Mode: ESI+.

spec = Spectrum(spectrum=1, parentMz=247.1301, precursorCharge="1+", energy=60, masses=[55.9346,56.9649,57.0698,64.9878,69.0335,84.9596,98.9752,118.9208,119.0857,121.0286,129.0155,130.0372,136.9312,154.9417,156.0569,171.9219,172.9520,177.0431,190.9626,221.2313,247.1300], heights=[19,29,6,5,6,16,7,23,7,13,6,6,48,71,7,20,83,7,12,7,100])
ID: Composition C13H20NaO3+; not identified further. This ion alone may not settle the call. Some main peaks are unassigned, so the spectrum may be mixed. Retention 347 s.

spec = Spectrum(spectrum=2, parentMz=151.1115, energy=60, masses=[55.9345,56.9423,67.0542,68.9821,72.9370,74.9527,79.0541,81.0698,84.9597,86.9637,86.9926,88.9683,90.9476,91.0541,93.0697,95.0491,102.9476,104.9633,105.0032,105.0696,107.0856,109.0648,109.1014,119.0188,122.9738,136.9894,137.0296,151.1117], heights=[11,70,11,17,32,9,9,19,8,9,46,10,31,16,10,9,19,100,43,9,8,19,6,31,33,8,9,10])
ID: Composition C10H15O+; not identified further. Some main peaks are unassigned, so the spectrum may be mixed. The spectrum may be mixed. Retention 349 s.

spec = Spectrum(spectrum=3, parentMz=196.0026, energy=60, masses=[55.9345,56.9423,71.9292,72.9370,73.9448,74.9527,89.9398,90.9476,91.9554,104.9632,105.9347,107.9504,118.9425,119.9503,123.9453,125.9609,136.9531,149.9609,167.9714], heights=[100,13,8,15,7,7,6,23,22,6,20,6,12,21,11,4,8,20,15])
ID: Likely inorganic or metal-containing ion. Confidence 0.80. Retention 341 s.

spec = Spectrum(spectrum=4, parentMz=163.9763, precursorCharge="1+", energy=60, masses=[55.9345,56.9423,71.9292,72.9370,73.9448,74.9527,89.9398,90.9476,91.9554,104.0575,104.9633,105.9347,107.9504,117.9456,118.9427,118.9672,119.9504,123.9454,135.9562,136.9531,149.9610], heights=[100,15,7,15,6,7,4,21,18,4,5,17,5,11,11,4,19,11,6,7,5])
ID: Likely inorganic or metal-containing ion. Confidence 0.80. Retention 335 s.

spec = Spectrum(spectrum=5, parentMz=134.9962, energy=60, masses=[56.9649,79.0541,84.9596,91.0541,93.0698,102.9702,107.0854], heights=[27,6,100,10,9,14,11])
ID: Probably not a sample metabolite as such: calcium adduct ion, CaC2H7O4+. Confidence 0.78. The spectrum may be mixed. Retention 341 s.

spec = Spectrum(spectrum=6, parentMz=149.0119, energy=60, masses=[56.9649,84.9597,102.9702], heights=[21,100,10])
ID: Probably not a sample metabolite as such: calcium adduct ion, CaC3H9O4+. Confidence 0.96. Retention 345 s.

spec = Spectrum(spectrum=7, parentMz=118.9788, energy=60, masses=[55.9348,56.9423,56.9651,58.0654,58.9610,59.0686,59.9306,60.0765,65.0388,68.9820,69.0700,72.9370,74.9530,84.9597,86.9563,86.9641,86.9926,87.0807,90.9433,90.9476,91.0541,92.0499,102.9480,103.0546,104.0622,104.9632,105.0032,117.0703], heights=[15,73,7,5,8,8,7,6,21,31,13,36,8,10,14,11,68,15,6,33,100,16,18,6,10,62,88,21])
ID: Neutral losses: C2H4 to 90.9476, C2H6O to 72.9370. Retention 341 s.

spec = Spectrum(spectrum=8, parentMz=477.1937, precursorCharge="1+", energy=60, masses=[53.0189,53.0217,79.0542,91.0543,119.0188,131.0190,137.0594,249.1451,305.1198,347.1312,366.9571,417.1728,477.1938], heights=[2,3,1,1,1,1,1,1,1,3,1,6,100], ann=["","","C6H7+","C7H7+","","","C8H9O2+","C13H22NaO3+","C11H22NaO8+ loss of C8H12O4","C13H24NaO9+ loss of C6H10O3","","C17H30NaO10+ loss of C2H4O2","C19H34NaO12+ precursor"])
ID: Tentative composition C19H34NaO12+. Confidence 0.66. Retention 348 s.

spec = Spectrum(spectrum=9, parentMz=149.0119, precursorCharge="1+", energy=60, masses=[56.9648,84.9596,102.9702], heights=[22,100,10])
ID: Probably not a sample metabolite as such: calcium adduct ion, CaC3H9O4+. Confidence 0.96. Retention 336 s.

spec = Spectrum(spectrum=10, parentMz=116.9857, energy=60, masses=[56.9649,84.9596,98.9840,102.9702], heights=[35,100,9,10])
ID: Likely inorganic or metal-containing ion. Confidence 0.80. Retention 342 s.

spec = Spectrum(spectrum=11, parentMz=433.1672, precursorCharge="1+", energy=60, masses=[67.0541,69.0334,79.0540,81.0334,81.0697,85.0282,91.0542,93.0699,95.0490,95.0852,97.0647,103.0540,105.0448,105.0697,107.0852,109.0648,121.0645,131.0491,132.0521,147.1165,175.1113,193.1222,217.1218,235.1321,261.0941,303.1048,373.1466,433.1678], heights=[1,1,2,1,2,1,2,2,1,1,1,1,1,2,1,1,1,1,1,1,1,1,2,1,1,3,6,100], ann=["C5H7+","C4H5O+","C6H7+","C5H5O+","C6H9+","C4H5O2+","C7H7+","C7H9+","C6H7O+","C7H11+","C6H9O+","C8H7+","","C8H9+","C8H11+","C7H9O+","C8H9O+","C9H7O+","","C11H15+","C12H15O+","C12H17O2+","C14H17O2+","C14H19O3+ loss of C3H11NaO8","C9H18NaO7+ loss of C8H12O4","C11H20NaO8+ loss of C6H10O3","C15H26NaO9+ loss of C2H4O2","C17H30NaO11+ precursor"])
ID: Tentative composition C17H30NaO11+. Confidence 0.74. Retention 335 s.

spec = Spectrum(spectrum=12, parentMz=465.1020, precursorCharge="1+", energy=60, masses=[55.0543,67.0541,68.9972,69.0333,79.0541,81.0334,81.0698,85.0283,91.0541,93.0698,95.0490,95.0855,97.0282,105.0445,105.0698,107.0856,109.0647,109.1010,119.0853,121.0647,121.1011,127.0389,137.0233,149.0960,153.0182,167.1068,229.0505,303.0498], heights=[6,13,7,22,34,17,13,25,43,50,19,15,13,11,18,20,9,10,6,9,41,8,7,37,17,13,10,100], ann=["C4H7+","C5H7+","C3HO2+","C4H5O+","C6H7+","C5H5O+","C6H9+","C4H5O2+","C7H7+","C7H9+","C6H7O+","C7H11+","C5H5O2+","","C8H9+","C8H11+","C7H9O+","C8H13+","C9H11+","C8H9O+","C9H13+","C6H7O3+","C7H5O3+","C10H13O+","C7H5O4+","C10H15O2+","","C15H11O7+ loss of C6H10O5"])
ID: Tentative composition C21H21O12+. Likely class: Flavonoids. Confidence 0.84. The spectrum may be mixed. Retention 338 s.

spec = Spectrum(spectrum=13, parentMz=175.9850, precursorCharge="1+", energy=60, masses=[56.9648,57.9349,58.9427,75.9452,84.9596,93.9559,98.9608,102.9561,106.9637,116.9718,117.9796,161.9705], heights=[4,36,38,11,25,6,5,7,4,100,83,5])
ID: Likely inorganic or metal-containing ion. Confidence 0.80. Retention 349 s.

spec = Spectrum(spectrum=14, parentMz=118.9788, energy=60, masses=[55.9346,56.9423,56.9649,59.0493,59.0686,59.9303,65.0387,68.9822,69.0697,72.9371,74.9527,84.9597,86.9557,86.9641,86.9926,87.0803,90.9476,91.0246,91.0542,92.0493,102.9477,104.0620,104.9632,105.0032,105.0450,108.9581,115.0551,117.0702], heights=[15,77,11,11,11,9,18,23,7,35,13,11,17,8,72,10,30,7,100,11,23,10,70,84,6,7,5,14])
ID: Neutral losses: C2H4 to 90.9476, C2H6O to 72.9371. Retention 350 s.

spec = Spectrum(spectrum=15, parentMz=429.1726, precursorCharge="1+", energy=60, masses=[69.0335,69.0700,79.0542,81.0334,81.0698,83.0492,91.0542,93.0701,95.0490,103.0542,105.0446,105.0697,107.0489,109.0285,119.0857,121.0647,121.1007,131.0493,135.0809,147.1167,193.1218,217.1221,232.0692,339.1388,367.1721,369.1506,411.1617,429.1702], heights=[3,3,8,9,8,4,8,12,4,5,4,8,3,9,5,7,4,6,3,7,3,6,3,3,9,7,4,100], ann=["C4H5O+","C5H9+","C6H7+","C5H5O+","C6H9+","C5H7O+","C7H7+","C7H9+","C6H7O+","C8H7+","","C8H9+","C7H7O+","C6H5O2+","C9H11+","C8H9O+","C9H13+","C9H7O+","C9H11O+","C11H15+","C12H17O2+","C14H17O2+","","","C17H28NaO7+ loss of CH2O3","C16H26NaO8+ loss of C2H4O2","C18H28NaO9+ loss of H2O","C18H30NaO10+ precursor"])
ID: Tentative composition C18H30NaO10+. This ion alone may not settle the call. Confidence 0.84. Retention 350 s.

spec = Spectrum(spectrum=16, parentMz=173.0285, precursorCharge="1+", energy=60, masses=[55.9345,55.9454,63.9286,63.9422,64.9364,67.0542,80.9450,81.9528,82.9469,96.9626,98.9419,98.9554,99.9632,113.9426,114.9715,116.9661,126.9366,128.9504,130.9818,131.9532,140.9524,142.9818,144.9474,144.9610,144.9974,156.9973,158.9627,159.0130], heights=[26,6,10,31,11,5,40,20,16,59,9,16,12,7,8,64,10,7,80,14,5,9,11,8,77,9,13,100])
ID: Likely inorganic or metal-containing ion. Confidence 0.80. Retention 348 s.

spec = Spectrum(spectrum=17, parentMz=591.2615, precursorCharge="1+", energy=60, masses=[85.0284,103.0544,131.0491,137.0598,147.0444,147.8139,321.1148,363.1256,529.2618,531.2410,573.2538,591.2624], heights=[1,1,2,1,1,2,1,2,16,3,2,100], ann=["C4H5O2+","C8H7+","C9H7O+","C8H9O2+","C9H7O2+","","C11H22NaO9+","C13H24NaO10+","C24H42NaO11+ loss of CH2O3","C23H40NaO12+ loss of C2H4O2","","C25H44NaO14+ precursor"])
ID: C25H44NaO14+; most likely C25H44O14 as [M+Na]+. No structure assigned. A better scan would help confirm this. Confidence 0.85. Retention 344 s.

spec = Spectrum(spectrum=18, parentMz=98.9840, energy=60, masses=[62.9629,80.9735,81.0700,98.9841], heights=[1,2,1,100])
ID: Likely inorganic or metal-containing ion. A better scan would help confirm this. Confidence 0.78. Retention 345 s.

spec = Spectrum(spectrum=19, parentMz=487.2142, precursorCharge="1+", energy=60, masses=[145.0858,187.0578,303.1052,402.1493,487.2149], heights=[1,1,1,3,100], ann=["C7H13O3+","C6H12NaO5+","C11H20NaO8+ loss of C10H16O3","","C21H36NaO11+ precursor"])
ID: Tentative composition C21H36NaO11+. A better scan would help confirm this. Confidence 0.84. Retention 346 s.

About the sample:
MS platform: Thermo Q Exactive Orbitrap
Method: positive mode
Run type: pooled QC
Sample: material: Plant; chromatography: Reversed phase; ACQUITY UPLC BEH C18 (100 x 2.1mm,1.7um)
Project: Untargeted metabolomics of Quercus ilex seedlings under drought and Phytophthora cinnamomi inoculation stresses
